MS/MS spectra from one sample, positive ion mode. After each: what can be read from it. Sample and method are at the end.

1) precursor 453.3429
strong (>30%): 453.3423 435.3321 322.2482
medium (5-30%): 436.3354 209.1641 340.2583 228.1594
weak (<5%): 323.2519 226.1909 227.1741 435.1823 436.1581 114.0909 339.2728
Mass differences fit H2O to 435.3321. Assigned ions: 435.3321 C24H43N4O3+, 322.2482 C18H32N3O2+. Tentatively O=C1CCCCCNC(=O)CCCCCNC(=O)CCCCCNC(=O)CCCCCN1 (C24H44N4O4, [M+H]+). Likely class: Lactams. (p = 0.65). Eluted at 238 s.
Chance of each structure for C24H44N4O4 [M+H]+: O=C1CCCCCNC(=O)CCCCCNC(=O)CCCCCNC(=O)CCCCCN1 65%; not listed 35%

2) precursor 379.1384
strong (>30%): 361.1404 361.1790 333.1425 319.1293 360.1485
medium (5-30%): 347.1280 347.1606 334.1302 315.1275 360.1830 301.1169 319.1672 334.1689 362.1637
Ion formula probably C19H23O8+. The call may need more than this one scan. Eluted at 219 s.

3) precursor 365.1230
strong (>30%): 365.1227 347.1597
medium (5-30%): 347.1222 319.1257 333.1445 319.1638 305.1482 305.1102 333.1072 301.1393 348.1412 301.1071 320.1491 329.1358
Mass differences fit CH2O2 + H2O to 301.1071. Ion formula probably C18H21O8+. This scan alone may not settle the call. Eluted at 224 s.

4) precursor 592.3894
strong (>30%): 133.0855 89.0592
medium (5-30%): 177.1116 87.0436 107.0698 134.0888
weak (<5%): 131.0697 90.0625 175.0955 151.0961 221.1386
Fragment formulas: 133.0855 C6H13O3+, 89.0592 C4H9O2+. Likely formula C26H54O13 ([M+NH4]+, ion C26H58NO13+). Likely class: Organooxygen compounds. (p = 0.77). Eluted at 237 s.
Chance of each structure for C26H54O13 [M+NH4]+: CCOCCOCCOCCOCCOCCOCCOCCOCCOCCOCCOCCOCCO 43%; OCCOCCOCCOCCOCCOCCCCOCCOCCOCCOCCOCCOCCO 5%; not listed 52%

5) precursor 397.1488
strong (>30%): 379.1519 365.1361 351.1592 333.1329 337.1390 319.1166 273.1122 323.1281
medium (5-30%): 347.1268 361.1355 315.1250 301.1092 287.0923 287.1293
Mass differences fit CH2O2 + H2O to 333.1329. Ion formula probably C19H25O9+. This ion alone may not settle the call. Eluted at 250 s.

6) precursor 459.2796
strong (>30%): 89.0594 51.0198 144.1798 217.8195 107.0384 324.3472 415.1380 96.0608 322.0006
Tentatively decaethylene glycol, OCCOCCOCCOCCOCCOCCOCCOCCOCCOCCO (C20H42O11, [M+H]+). Eluted at 218 s.

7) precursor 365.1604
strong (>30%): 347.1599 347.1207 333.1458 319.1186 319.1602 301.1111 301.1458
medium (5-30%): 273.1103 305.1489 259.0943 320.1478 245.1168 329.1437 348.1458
Likely metal adduct ion. This scan alone may not settle the call. (p = 0.69). Eluted at 236 s.

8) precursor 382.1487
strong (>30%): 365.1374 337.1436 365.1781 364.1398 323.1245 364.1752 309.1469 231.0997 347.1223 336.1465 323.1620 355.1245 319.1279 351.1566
No annotation. Eluted at 228 s.

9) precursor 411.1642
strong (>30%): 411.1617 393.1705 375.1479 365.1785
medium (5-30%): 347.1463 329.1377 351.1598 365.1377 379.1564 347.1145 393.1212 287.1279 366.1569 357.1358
Mass differences fit CH2O2 + H2O to 347.1463. Ion formula probably C20H27O9+. This ion alone may not settle the call. Eluted at 256 s.

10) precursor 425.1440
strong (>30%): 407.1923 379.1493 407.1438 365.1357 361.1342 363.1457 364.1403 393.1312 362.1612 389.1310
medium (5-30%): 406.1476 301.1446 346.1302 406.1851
Unassigned. Eluted at 244 s.

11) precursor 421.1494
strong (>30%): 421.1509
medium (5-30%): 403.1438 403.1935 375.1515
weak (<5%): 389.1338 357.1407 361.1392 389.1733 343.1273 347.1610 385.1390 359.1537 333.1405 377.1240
Ion formula probably C22H21N4O5+. This scan alone may not settle the call. Eluted at 236 s.

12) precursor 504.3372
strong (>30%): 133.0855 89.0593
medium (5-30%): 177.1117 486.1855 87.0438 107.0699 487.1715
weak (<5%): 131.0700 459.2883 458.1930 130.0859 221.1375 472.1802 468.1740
Tentatively CCOCCOCCOCCOCCOCCOCCOCCOCCOCCOCCO (C22H46O11, [M+NH4]+). Likely class: Organooxygen compounds. (p = 0.61). Eluted at 210 s.
Chance of each structure for C22H46O11 [M+NH4]+: CCOCCOCCOCCOCCOCCOCCOCCOCCOCCOCCO 61%; OCCOCCOCCOCCOCCCCOCCOCCOCCOCCOCCO 3%; not listed 36%

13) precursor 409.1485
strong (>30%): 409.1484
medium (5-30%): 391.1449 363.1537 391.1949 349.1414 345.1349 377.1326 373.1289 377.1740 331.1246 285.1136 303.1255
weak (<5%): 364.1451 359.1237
Ion formula probably C20H25O9+. Eluted at 241 s.

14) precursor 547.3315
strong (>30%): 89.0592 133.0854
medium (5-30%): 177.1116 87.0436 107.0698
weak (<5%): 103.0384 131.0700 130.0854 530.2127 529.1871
Likely dodecaethylene glycol, OCCOCCOCCOCCOCCOCCOCCOCCOCCOCCOCCOCCO (C24H50O13, [M+H]+). Likely class: Organooxygen compounds. (p = 0.84). Eluted at 238 s.
Chance of each structure for C24H50O13 [M+H]+: dodecaethylene glycol, OCCOCCOCCOCCOCCOCCOCCOCCOCCOCCOCCOCCO 84%; not listed 16%

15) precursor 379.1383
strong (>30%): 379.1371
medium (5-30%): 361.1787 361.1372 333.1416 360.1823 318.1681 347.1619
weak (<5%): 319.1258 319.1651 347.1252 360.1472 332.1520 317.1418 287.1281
Composition C19H23O8+; not identified further. This scan alone may not settle the call. Eluted at 244 s.

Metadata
Source given for the study: environmental samples
Mass spectrometer: Q Exactive
Material: deep seawater dissolved organic matter
Setting: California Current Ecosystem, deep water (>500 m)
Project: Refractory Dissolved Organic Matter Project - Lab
